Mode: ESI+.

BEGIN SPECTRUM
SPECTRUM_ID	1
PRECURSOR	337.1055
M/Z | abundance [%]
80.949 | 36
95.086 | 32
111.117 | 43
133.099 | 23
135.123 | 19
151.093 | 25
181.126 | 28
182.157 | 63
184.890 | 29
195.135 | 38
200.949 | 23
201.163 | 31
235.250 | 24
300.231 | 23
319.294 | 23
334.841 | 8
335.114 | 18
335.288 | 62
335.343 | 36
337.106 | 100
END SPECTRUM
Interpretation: Tentative composition C18H18NaO5+. This spectrum alone may not be enough to confirm it. Some main peaks are unassigned, so the spectrum may be mixed. It comes off at 8.4 min.

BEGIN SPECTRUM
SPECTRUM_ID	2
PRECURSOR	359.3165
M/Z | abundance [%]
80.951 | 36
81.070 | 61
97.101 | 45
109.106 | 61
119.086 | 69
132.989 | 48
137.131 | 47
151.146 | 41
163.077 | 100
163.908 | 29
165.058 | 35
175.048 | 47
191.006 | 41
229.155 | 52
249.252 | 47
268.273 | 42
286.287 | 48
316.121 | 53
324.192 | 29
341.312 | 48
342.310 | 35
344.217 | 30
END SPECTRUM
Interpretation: Ion formula C21H43O4+; adduct and structure open. A better scan would help confirm this. Some main peaks are unassigned, so the spectrum may be mixed. It comes off at 8.1 min.

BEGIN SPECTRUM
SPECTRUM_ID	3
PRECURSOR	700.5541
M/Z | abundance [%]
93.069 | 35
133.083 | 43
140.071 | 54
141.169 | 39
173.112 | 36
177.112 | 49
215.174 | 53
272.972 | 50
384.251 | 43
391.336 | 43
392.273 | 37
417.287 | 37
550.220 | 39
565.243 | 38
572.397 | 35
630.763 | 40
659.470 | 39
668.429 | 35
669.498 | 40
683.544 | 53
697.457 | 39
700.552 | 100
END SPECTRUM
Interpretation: Tentative composition C36H78NO11+. A better scan would help confirm this. Some main peaks are unassigned, so the spectrum may be mixed. It comes off at 8.1 min.

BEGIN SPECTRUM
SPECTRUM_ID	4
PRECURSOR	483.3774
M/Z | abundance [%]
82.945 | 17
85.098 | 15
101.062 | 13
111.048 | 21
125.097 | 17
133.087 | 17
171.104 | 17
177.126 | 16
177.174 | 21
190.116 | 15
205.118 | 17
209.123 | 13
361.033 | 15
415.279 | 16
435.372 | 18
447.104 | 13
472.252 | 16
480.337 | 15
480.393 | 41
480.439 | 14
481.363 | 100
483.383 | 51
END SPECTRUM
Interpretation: Mass differences fit CH4S to 435.372. Small ions: 125.097 C8H13O+. It comes off at 8.1 min.

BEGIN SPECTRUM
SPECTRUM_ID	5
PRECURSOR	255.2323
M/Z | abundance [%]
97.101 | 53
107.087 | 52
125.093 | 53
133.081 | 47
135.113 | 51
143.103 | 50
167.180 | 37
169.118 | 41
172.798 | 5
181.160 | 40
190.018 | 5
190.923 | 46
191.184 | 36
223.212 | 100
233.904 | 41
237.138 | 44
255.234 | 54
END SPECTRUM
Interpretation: Small ions: 167.180 C12H23+, 97.101 C7H13+. It comes off at 8.1 min.

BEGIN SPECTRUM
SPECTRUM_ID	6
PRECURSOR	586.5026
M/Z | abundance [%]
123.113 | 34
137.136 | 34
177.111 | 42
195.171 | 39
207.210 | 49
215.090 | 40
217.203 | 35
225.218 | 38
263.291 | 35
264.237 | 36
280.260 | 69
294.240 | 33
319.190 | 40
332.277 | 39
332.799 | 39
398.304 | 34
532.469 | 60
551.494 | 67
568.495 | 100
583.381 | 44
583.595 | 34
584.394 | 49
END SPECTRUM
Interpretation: Tentative composition C34H68NO6+. Some main peaks are unassigned, so the spectrum may be mixed. It comes off at 8.1 min.

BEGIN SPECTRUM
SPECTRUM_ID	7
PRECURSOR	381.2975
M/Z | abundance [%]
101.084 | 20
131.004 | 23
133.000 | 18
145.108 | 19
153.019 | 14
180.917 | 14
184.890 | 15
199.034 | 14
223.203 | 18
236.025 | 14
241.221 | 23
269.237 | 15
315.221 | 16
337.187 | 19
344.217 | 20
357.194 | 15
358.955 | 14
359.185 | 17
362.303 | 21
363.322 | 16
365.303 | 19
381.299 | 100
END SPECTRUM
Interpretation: Ion formula C21H42NaO4+; adduct and structure open. This ion alone may not settle the call. Some main peaks are unassigned, so the spectrum may be mixed. It comes off at 8.1 min.

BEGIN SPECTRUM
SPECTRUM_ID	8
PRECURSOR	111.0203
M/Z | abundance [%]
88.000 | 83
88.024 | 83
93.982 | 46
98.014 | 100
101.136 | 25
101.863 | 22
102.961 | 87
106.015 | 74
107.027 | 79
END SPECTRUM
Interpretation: Tentative composition C2H8O3P+. A better scan would help confirm this. It comes off at 8.2 min.

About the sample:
Source: Homo sapiens
MS platform: maXis
Material: skin swab, Face
Method: C18 positive ESI, maXis Q-TOF
Treatment: personal products resumed
Time: week 9
Clinical group: healthy
Title: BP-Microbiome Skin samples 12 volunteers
